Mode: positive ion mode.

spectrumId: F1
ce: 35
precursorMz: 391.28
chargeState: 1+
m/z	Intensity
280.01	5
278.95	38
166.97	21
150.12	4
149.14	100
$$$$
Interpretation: Tentative composition C24H39O4+. This scan alone may not settle the call. Observed at 8.7 min.

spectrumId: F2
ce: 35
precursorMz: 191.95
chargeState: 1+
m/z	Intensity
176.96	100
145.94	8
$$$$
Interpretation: Reads as inorganic or metal-containing ion. Observed at 8.8 min.

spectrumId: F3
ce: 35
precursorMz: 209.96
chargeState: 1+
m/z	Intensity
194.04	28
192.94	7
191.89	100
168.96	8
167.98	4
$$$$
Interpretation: Reads as inorganic or metal-containing ion. This scan alone may not settle the call. Observed at 8.8 min.

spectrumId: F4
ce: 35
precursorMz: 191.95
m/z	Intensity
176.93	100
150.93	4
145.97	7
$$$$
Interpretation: Reads as inorganic or metal-containing ion. Observed at 8.8 min.

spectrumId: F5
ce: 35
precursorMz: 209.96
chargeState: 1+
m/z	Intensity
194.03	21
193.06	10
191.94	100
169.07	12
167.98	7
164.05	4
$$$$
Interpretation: Reads as inorganic or metal-containing ion. Observed at 8.8 min.

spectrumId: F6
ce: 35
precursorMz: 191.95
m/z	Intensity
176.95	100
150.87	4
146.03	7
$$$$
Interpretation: Reads as inorganic or metal-containing ion. Observed at 8.8 min.

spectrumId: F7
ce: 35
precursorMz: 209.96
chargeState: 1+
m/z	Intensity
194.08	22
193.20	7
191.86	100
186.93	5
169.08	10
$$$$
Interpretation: Reads as inorganic or metal-containing ion. Observed at 8.9 min.

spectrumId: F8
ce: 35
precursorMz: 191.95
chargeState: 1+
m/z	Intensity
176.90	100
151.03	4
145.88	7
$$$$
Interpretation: Reads as inorganic or metal-containing ion. Observed at 8.9 min.

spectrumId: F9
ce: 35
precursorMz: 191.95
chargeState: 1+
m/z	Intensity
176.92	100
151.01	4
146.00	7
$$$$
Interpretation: Reads as inorganic or metal-containing ion. Observed at 8.9 min.

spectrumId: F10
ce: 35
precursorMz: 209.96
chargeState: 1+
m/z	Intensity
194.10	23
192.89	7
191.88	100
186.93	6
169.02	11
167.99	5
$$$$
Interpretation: Reads as inorganic or metal-containing ion. This scan alone may not settle the call. Observed at 8.9 min.

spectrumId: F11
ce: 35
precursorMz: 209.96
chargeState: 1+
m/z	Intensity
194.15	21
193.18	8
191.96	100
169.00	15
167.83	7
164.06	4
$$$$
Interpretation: Reads as inorganic or metal-containing ion. This scan alone may not settle the call. Observed at 9.0 min.

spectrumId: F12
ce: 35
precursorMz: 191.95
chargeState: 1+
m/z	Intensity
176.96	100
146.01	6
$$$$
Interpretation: Reads as inorganic or metal-containing ion. Observed at 9.0 min.

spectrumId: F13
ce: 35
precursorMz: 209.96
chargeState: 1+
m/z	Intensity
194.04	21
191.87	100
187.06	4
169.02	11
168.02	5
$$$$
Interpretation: Reads as inorganic or metal-containing ion. This scan alone may not settle the call. Observed at 9.0 min.

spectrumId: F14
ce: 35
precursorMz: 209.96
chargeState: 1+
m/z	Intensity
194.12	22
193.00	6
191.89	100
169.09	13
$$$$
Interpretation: Reads as inorganic or metal-containing ion. Observed at 9.1 min.

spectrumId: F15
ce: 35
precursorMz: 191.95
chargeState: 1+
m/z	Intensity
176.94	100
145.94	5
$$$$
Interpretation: Reads as inorganic or metal-containing ion. Observed at 9.1 min.

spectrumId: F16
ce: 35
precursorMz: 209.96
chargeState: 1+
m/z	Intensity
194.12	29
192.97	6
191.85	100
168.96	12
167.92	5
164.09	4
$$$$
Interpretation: Reads as inorganic or metal-containing ion. This scan alone may not settle the call. Observed at 9.1 min.

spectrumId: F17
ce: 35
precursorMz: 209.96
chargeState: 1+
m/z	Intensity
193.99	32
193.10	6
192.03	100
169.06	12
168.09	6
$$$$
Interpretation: Reads as inorganic or metal-containing ion. This scan alone may not settle the call. Observed at 9.2 min.

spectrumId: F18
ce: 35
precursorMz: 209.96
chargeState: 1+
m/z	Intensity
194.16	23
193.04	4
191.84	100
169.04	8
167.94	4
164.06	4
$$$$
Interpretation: Reads as inorganic or metal-containing ion. This scan alone may not settle the call. Observed at 9.2 min.

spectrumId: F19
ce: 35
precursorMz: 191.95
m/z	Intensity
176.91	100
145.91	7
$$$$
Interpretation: Reads as inorganic or metal-containing ion. Observed at 9.2 min.

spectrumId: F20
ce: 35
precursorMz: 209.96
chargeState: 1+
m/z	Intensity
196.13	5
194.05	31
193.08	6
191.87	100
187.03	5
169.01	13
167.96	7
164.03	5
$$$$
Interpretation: Reads as inorganic or metal-containing ion. This scan alone may not settle the call. Observed at 9.2 min.

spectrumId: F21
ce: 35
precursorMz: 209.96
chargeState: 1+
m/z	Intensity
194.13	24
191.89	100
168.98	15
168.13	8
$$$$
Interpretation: Reads as inorganic or metal-containing ion. This scan alone may not settle the call. Observed at 9.3 min.

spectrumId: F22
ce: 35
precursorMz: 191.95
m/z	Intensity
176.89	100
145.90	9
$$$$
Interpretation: Reads as inorganic or metal-containing ion. Observed at 9.3 min.

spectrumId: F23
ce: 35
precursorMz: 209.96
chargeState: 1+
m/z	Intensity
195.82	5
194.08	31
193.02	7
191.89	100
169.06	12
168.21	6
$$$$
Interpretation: Reads as inorganic or metal-containing ion. This scan alone may not settle the call. Observed at 9.3 min.

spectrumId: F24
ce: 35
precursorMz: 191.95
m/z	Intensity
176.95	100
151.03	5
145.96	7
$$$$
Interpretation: Reads as inorganic or metal-containing ion. Observed at 9.4 min.

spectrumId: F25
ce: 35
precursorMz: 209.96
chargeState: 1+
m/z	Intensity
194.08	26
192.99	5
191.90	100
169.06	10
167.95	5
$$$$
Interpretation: Reads as inorganic or metal-containing ion. This scan alone may not settle the call. Observed at 9.4 min.

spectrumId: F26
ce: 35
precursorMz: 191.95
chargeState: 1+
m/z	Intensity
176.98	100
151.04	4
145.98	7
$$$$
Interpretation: Reads as inorganic or metal-containing ion. Observed at 9.4 min.

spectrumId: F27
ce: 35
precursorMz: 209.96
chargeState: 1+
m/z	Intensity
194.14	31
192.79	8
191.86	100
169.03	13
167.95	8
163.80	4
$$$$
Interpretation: Reads as inorganic or metal-containing ion. This scan alone may not settle the call. Observed at 9.4 min.

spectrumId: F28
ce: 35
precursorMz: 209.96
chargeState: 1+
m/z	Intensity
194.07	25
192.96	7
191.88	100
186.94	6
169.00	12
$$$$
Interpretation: Reads as inorganic or metal-containing ion. This scan alone may not settle the call. Observed at 9.5 min.

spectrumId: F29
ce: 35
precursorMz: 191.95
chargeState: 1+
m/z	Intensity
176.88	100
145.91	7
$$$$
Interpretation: Reads as inorganic or metal-containing ion. Observed at 9.5 min.

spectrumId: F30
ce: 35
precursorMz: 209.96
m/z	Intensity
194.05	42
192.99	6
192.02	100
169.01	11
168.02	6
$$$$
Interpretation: Reads as inorganic or metal-containing ion. This scan alone may not settle the call. Observed at 9.5 min.

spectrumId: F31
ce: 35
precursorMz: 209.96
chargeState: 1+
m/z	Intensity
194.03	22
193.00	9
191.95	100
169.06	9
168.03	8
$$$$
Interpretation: Reads as inorganic or metal-containing ion. This scan alone may not settle the call. Observed at 9.5 min.

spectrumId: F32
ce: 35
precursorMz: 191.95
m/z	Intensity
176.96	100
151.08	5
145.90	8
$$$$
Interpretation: Reads as inorganic or metal-containing ion. Observed at 9.5 min.

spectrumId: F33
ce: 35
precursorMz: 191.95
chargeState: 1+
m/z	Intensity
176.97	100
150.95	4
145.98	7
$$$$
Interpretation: Reads as inorganic or metal-containing ion. Observed at 9.6 min.

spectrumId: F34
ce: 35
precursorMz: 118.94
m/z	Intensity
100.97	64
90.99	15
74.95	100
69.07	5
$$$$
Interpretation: Reads as inorganic or metal-containing ion. Observed at 9.6 min.

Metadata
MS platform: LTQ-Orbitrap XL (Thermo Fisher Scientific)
This injection: blank or medium control
Study: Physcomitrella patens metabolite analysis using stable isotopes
